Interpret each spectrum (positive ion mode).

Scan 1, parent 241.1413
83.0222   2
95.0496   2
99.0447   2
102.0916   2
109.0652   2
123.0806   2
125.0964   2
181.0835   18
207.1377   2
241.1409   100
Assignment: Best ion formula, uncertain: C11H22NaO4+. Retention time: 124 s.
Peak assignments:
- 241.1409: C11H22NaO4+ precursor
- 181.0835: C8H14NaO3+ (C3H8O lost)
- 125.0964: C8H13O+
- 123.0806: C8H11O+
- 109.0652: C7H9O+
- 99.0447: C5H7O2+
- 95.0496: C6H7O+
Structure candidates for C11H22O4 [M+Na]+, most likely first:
- 0.05 4-methoxy-2,4-dimethyl-6-propan-2-yloxyoxan-3-ol, COC1(C)CC(OC(C)C)OC(C)C1O
- 0.05 2-(hydroxymethyl)-4,5-dimethyl-6-propan-2-yloxyoxan-3-ol, CC(C)OC1OC(CO)C(O)C(C)C1C
- 0.90 other

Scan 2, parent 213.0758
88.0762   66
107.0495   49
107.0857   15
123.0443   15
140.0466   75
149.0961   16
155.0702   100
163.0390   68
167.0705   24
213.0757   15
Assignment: [M+H]+ of C10H12O5; best candidate, uncertain: Danielone, COc1cc(C(=O)CO)cc(OC)c1O. Retention time: 125 s.
Peak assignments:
- 213.0757: C10H13O5+ precursor
- 167.0705: C9H11O3+ (CH2O2 lost)
- 163.0390: C9H7O3+ (CH6O2 lost)
- 155.0702: C8H11O3+ (C2H2O2 lost)
- 140.0466: C7H8O3+•
- 123.0443: C7H7O2+ (C3H6O3 lost)
- 107.0857: C8H11+
- 107.0495: C7H7O+
Structure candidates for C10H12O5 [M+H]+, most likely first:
- 0.51 Danielone, COc1cc(C(=O)CO)cc(OC)c1O
- 0.03 2-hydroxy-1-(3-hydroxy-2,4-dimethoxyphenyl)ethanone, COc1ccc(C(=O)CO)c(OC)c1O
- 0.46 other

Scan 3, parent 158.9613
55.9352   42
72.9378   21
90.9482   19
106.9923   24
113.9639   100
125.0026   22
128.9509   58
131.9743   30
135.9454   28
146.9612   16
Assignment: Reads as inorganic or metal-containing ion. Retention time: 127 s.

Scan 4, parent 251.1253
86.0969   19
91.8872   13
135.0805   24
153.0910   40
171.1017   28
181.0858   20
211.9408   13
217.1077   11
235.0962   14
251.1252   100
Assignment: Small ions: 171.1017 C9H15O3+, 86.0969 C5H12N+. Commonly read as 86.0969 (leucine or isoleucine immonium), though other structures fit. Retention time: 127 s.

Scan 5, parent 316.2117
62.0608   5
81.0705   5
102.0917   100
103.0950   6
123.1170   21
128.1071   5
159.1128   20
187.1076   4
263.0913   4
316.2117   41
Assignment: Best ion formula, uncertain: C16H30NO5+. This scan alone may not settle the call. Retention time: 128 s.
Peak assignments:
- 316.2117: C16H30NO5+ precursor
- 128.1071: C7H14NO+
- 123.1170: C9H15+
- 102.0917: C5H12NO+
- 81.0705: C6H9+
- 62.0608: C2H8NO+

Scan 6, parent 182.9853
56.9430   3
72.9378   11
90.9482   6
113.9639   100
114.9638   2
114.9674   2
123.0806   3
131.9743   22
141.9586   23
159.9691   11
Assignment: Reads as inorganic or metal-containing ion. Retention time: 130 s.

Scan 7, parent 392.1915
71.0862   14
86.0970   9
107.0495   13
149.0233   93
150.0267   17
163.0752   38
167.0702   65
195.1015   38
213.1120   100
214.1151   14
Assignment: [M+NH4]+ of C17H26O9; a weak lead is Dihydrosyringin, COc1cc(CCCO)cc(OC)c1OC1OC(CO)C(O)C(O)C1O or something close to it. Likely class: Organooxygen compounds. Retention time: 131 s.
Peak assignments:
- 213.1120: C11H17O4+
- 195.1015: C11H15O3+
- 167.0702: C9H11O3+
- 163.0752: C10H11O2+
- 149.0233: C8H5O3+
- 107.0495: C7H7O+
- 71.0862: C5H11+
Structure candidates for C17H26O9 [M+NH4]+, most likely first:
- 0.61 Dihydrosyringin, COc1cc(CCCO)cc(OC)c1OC1OC(CO)C(O)C(O)C1O
- 0.39 other

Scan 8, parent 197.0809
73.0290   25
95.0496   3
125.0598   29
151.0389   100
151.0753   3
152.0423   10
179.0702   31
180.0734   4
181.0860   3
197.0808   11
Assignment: [M+H]+ of C10H12O4; best candidate, uncertain: beta-Hydroxypropiovanillone, COc1cc(C(=O)CCO)ccc1O. Likely class: Organooxygen compounds. Retention time: 131 s.
Peak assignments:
- 197.0808: C10H13O4+ precursor
- 179.0702: C10H11O3+ (H2O lost)
- 151.0389: C8H7O3+ (C2H6O lost)
- 125.0598: C7H9O2+ (C3H4O2 lost)
- 73.0290: C3H5O2+
Structure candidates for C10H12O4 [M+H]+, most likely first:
- 0.57 beta-Hydroxypropiovanillone, COc1cc(C(=O)CCO)ccc1O
- 0.03 3-hydroxy-1-(3-hydroxy-4-methoxyphenyl)propan-1-one, COc1ccc(C(=O)CCO)cc1O
- 0.40 other

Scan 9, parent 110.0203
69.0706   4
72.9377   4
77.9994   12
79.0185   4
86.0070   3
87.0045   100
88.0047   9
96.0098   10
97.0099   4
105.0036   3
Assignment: Reads as magnesium adduct ion (MgC2H4N3O+). This scan alone may not settle the call. Retention time: 133 s.

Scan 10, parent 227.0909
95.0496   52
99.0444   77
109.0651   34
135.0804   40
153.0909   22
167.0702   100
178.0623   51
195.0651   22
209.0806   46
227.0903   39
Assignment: Ion C11H15O5+, likely [M+H]+ of C11H14O5; structure open. Retention time: 133 s.
Peak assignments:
- 227.0903: C11H15O5+ precursor
- 209.0806: C11H13O4+ (H2O lost)
- 195.0651: C10H11O4+ (CH4O lost)
- 178.0623: C10H10O3+•
- 167.0702: C9H11O3+ (C2H4O2 lost)
- 153.0909: C9H13O2+ (C2H2O3 lost)
- 135.0804: C9H11O+ (C2H4O4 lost)
- 109.0651: C7H9O+
- 99.0444: C5H7O2+
- 95.0496: C6H7O+

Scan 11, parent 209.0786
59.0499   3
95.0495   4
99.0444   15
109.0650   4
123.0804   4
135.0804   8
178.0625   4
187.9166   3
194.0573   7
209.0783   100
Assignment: Ion C9H14NaO4+, likely [M+Na]+ of C9H14O4; structure open. This scan alone may not settle the call. Retention time: 134 s.
Peak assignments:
- 209.0783: C9H14NaO4+ precursor
- 135.0804: C9H11O+ (H3NaO3 lost)
- 123.0804: C8H11O+ (CH3NaO3 lost)
- 109.0650: C7H9O+
- 99.0444: C5H7O2+
- 95.0495: C6H7O+
- 59.0499: C3H7O+

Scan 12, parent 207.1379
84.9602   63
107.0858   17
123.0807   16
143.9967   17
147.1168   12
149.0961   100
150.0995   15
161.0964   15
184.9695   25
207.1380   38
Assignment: Ion C13H19O2+, likely [M+H]+ of C13H18O2; structure open. Retention time: 139 s.
Peak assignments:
- 207.1380: C13H19O2+ precursor
- 161.0964: C11H13O+ (C2H6O lost)
- 149.0961: C10H13O+ (C3H6O lost)
- 147.1168: C11H15+ (C2H4O2 lost)
- 123.0807: C8H11O+ (C5H8O lost)
- 107.0858: C8H11+
Structure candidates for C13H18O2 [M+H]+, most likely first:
- 0.07 3,5,5-trimethyl-4-[(E)-3-oxobut-1-enyl]cyclohex-3-en-1-one, CC(=O)C=CC1=C(C)CC(=O)CC1(C)C
- 0.03 4-Oxo-b-ionone, CC(=O)C=CC1=C(C)C(=O)CCC1(C)C
- 0.90 other

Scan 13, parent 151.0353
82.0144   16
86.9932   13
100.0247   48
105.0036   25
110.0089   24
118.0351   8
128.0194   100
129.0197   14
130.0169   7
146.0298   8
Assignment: Reads as magnesium adduct ion (MgC5H7N2O2+). Retention time: 140 s.

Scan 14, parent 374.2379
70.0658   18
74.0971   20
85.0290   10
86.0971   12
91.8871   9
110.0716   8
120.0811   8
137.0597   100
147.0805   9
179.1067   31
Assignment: Small ions: 147.0805 C10H11O+, 120.0811 C8H10N+, 110.0716 C5H8N3+, 86.0971 C5H12N+, 85.0290 C4H5O2+. Retention time: 141 s.

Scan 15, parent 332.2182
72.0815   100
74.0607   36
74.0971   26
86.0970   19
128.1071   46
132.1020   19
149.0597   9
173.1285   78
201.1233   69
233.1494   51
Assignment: Ion C15H30N3O5+, likely [M+H]+ of C15H29N3O5; structure open. Likely class: Polypeptides. Retention time: 141 s.
Peak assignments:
- 233.1494: C10H21N2O4+ (C5H9NO lost)
- 201.1233: C9H17N2O3+
- 173.1285: C8H17N2O2+
- 149.0597: C9H9O2+
- 132.1020: C6H14NO2+
- 128.1071: C7H14NO+
- 86.0970: C5H12N+
- 74.0971: C4H12N+
- 74.0607: C3H8NO+
- 72.0815: C4H10N+
Structure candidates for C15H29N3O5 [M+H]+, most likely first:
- 0.16 Val-Thr-Leu, CC(C)CC(NC(=O)C(NC(=O)C(N)C(C)C)C(C)O)C(=O)O
- 0.06 Val-Thr-Ile, CCC(C)C(NC(=O)C(NC(=O)C(N)C(C)C)C(C)O)C(=O)O
- 0.78 other

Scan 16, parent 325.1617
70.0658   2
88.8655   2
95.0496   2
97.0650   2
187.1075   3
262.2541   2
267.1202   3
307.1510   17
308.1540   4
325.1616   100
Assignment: Mass differences fit H2O to 307.1510. Small ions: 97.0650 C6H9O+, 95.0496 C6H7O+. Retention time: 141 s.

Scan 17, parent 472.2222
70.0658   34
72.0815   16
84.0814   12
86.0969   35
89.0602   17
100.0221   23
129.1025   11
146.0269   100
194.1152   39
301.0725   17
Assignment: Tentative formulas, best first: C20H34N5O6S+, score 0.08. Small ions: 129.1025 C6H13N2O+, 89.0602 C4H9O2+, 86.0969 C5H12N+, 84.0814 C5H10N+. Commonly read as 89.0602 (polyethylene glycol unit), 86.0969 (leucine or isoleucine immonium), though other structures fit. Retention time: 142 s.

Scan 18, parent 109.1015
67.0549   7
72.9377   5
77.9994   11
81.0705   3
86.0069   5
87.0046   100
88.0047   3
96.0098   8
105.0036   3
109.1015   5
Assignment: Composition C8H13+; not identified further. This scan alone may not settle the call. Much of the strong signal is not assigned to this ion. Retention time: 143 s.

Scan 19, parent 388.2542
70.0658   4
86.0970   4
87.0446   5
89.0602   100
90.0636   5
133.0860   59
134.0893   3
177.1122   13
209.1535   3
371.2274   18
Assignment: Likely Octaethylene glycol, OCCOCCOCCOCCOCCOCCOCCOCCO (C16H34O9, [M+NH4]+). Likely class: Organooxygen compounds. Retention time: 144 s.
Peak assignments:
- 371.2274: C16H35O9+ (NH3 lost)
- 177.1122: C8H17O4+ (piece *CCOCCOCCOCCO)
- 133.0860: C6H13O3+ (piece *CCOCCOCCO)
- 89.0602: C4H9O2+ (piece *CCOCCO)
- 87.0446: C4H7O2+
Structure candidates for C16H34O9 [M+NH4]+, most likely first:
- 0.89 Octaethylene glycol, OCCOCCOCCOCCOCCOCCOCCOCCO
- 0.11 other

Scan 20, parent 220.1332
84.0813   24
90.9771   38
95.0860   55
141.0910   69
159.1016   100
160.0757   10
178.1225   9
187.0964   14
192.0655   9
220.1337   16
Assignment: Best ion formula, uncertain: C13H18NO2+. Retention time: 145 s.
Peak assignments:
- 220.1337: C13H18NO2+ precursor
- 178.1225: C11H16NO+ (C2H2O lost)
- 160.0757: C10H10NO+ (C3H8O lost)
- 141.0910: C8H13O2+ (C5H5N lost)
- 95.0860: C7H11+
- 84.0813: C5H10N+

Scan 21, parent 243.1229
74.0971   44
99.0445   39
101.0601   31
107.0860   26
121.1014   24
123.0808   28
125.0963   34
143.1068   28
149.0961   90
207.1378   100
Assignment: Ion C12H19O5+, likely [M+H]+ of C12H18O5; structure open. Retention time: 147 s.
Peak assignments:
- 149.0961: C10H13O+ (C2H6O4 lost)
- 143.1068: C8H15O2+
- 125.0963: C8H13O+
- 123.0808: C8H11O+
- 121.1014: C9H13+
- 107.0860: C8H11+
- 101.0601: C5H9O2+
- 99.0445: C5H7O2+

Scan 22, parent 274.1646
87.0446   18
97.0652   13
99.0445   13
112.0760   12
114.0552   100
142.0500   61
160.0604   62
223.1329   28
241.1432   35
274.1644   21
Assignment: Ion C13H24NO5+, likely [M+H]+ of C13H23NO5; structure open. Likely class: Carboxylic acids and derivatives. Retention time: 147 s.
Peak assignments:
- 274.1644: C13H24NO5+ precursor
- 160.0604: C6H10NO4+
- 142.0500: C6H8NO3+
- 114.0552: C5H8NO2+
- 112.0760: C6H10NO+
- 99.0445: C5H7O2+
- 97.0652: C6H9O+
- 87.0446: C4H7O2+

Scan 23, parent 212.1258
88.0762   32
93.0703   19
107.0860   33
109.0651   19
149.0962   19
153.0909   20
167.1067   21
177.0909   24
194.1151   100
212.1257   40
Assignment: Tentative formulas, best first: C9H19NNaO3+, score 0.30. Mass differences fit H2O to 194.1151. Small ions: 88.0762 C4H10NO+. Retention time: 147 s.

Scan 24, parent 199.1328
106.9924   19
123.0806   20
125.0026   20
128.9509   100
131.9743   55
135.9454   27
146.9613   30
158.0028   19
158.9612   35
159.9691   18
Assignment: Best ion formula, uncertain: C11H19O3+. Much of the strong signal is not assigned to this ion. Retention time: 148 s.

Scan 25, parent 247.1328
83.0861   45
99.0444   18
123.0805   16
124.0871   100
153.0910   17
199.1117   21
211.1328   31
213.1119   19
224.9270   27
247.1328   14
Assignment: Best ion formula, uncertain: C15H19O3+. Retention time: 149 s.

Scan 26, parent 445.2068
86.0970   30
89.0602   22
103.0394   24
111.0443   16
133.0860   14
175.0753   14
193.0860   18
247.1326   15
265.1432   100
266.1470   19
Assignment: Mass differences fit C6H12O6 to 265.1432. Small ions: 133.0860 C6H13O3+, 111.0443 C6H7O2+, 103.0394 C4H7O3+, 89.0602 C4H9O2+, 86.0970 C5H12N+. Commonly read as 89.0602 (polyethylene glycol unit), 86.0970 (leucine or isoleucine immonium), though other structures fit. Retention time: 150 s.

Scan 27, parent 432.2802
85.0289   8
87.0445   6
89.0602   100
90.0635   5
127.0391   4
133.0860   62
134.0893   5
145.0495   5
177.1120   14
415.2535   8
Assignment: Likely Nonaethylene glycol, OCCOCCOCCOCCOCCOCCOCCOCCOCCO (C18H38O10, [M+NH4]+). Likely class: Organooxygen compounds. Retention time: 150 s.
Peak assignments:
- 177.1120: C8H17O4+ (piece *CCOCCOCCOCCO)
- 145.0495: C6H9O4+
- 133.0860: C6H13O3+ (piece *CCOCCOCCO)
- 89.0602: C4H9O2+ (piece *CCOCCO)
- 87.0445: C4H7O2+
- 85.0289: C4H5O2+
Structure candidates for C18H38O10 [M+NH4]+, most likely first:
- 0.87 Nonaethylene glycol, OCCOCCOCCOCCOCCOCCOCCOCCOCCO
- 0.13 other

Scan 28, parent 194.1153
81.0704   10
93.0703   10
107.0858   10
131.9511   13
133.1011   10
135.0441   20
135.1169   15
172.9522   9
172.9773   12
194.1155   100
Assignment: Small ions: 81.0704 C6H9+. Retention time: 151 s.

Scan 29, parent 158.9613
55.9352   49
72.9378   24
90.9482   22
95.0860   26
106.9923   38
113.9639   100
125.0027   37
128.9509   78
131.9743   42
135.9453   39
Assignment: Reads as inorganic or metal-containing ion. Retention time: 151 s.

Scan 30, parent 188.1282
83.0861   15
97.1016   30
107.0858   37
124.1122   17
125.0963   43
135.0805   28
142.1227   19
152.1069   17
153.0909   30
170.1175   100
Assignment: [M+H]+ of C9H17NO3; best candidate, uncertain: 9-amino-9-oxononanoic acid, NC(=O)CCCCCCCC(=O)O. Likely class: Fatty Acyls. Retention time: 152 s.
Peak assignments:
- 170.1175: C9H16NO2+ (H2O lost)
- 153.0909: C9H13O2+ (H2O + NH3 lost)
- 152.1069: C9H14NO+ (2 H2O lost)
- 142.1227: C8H16NO+ (CH2O2 lost)
- 135.0805: C9H11O+ (2 H2O + NH3 lost)
- 125.0963: C8H13O+ (CH5NO2 lost)
- 124.1122: C8H14N+ (CH2O2 + H2O lost)
- 107.0858: C8H11+ (CH7NO3 lost)
- 97.1016: C7H13+ (C2H5NO3 lost)
- 83.0861: C6H11+
Structure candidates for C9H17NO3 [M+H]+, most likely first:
- 0.51 9-amino-9-oxononanoic acid, NC(=O)CCCCCCCC(=O)O
- 0.07 8-amino-7-oxononanoic acid, CC(N)C(=O)CCCCCC(=O)O
- 0.05 8-amino-2-methyl-8-oxooctanoic acid, CC(CCCCCC(N)=O)C(=O)O
- 0.37 other

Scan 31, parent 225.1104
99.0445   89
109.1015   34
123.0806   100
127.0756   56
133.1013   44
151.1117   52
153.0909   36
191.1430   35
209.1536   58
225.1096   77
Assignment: Best ion formula, uncertain: C10H18NaO4+. The call may need more than this one scan. Retention time: 152 s.
Peak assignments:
- 225.1096: C10H18NaO4+ precursor
- 153.0909: C9H13O2+ (CH5NaO2 lost)
- 151.1117: C10H15O+ (H3NaO3 lost)
- 133.1013: C10H13+ (H5NaO4 lost)
- 127.0756: C7H11O2+ (C3H7NaO2 lost)
- 123.0806: C8H11O+
- 109.1015: C8H13+
- 99.0445: C5H7O2+

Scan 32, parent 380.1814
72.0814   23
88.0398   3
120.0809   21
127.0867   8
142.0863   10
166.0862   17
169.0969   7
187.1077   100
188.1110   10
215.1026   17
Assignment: [M+H]+ of C18H25N3O6; a weak lead is Asp-Val-Phe, CC(C)C(NC(=O)C(N)CC(=O)O)C(=O)NC(Cc1ccccc1)C(=O)O or something close to it. Likely class: Polypeptides. Retention time: 152 s.
Peak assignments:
- 215.1026: C9H15N2O4+
- 187.1077: C8H15N2O3+
- 169.0969: C8H13N2O2+
- 166.0862: C9H12NO2+
- 142.0863: C7H12NO2+
- 127.0867: C6H11N2O+
- 120.0809: C8H10N+
- 72.0814: C4H10N+
Structure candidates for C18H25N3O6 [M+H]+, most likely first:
- 0.68 Asp-Val-Phe, CC(C)C(NC(=O)C(N)CC(=O)O)C(=O)NC(Cc1ccccc1)C(=O)O
- 0.32 other

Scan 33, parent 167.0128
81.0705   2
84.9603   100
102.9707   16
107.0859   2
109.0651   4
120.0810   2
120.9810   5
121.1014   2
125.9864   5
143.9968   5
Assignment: Reads as inorganic or metal-containing ion. Retention time: 152 s.

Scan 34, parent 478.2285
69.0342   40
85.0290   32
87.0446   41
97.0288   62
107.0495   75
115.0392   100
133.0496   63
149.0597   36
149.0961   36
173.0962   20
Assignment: [M+NH4]+ of C21H32O11; a weak lead is CC(CCc1ccc(O)cc1)OC1OC(COC2OCC(O)(CO)C2O)C(O)C(O)C1O or something close to it. Likely class: Fatty Acyls. Retention time: 153 s.
Peak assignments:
- 173.0962: C12H13O+
- 149.0961: C10H13O+
- 149.0597: C9H9O2+
- 133.0496: C5H9O4+
- 115.0392: C5H7O3+
- 107.0495: C7H7O+
- 97.0288: C5H5O2+
- 87.0446: C4H7O2+
- 85.0290: C4H5O2+
- 69.0342: C4H5O+
Structure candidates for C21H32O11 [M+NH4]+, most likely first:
- 0.62 CC(CCc1ccc(O)cc1)OC1OC(COC2OCC(O)(CO)C2O)C(O)C(O)C1O
- 0.06 CC(CCc1ccc(O)cc1)OC1OC(COC2OC(CO)C(O)C2O)C(O)C(O)C1O
- 0.03 CC(CCc1ccc(O)cc1)OC1OC(COC2OCC(O)C(O)C2O)C(O)C(O)C1O
- 0.29 other

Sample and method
Source: Homo sapiens
Acquired on: Q Exactive
Study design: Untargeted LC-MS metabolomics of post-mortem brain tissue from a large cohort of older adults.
Material: brain tissue
Study: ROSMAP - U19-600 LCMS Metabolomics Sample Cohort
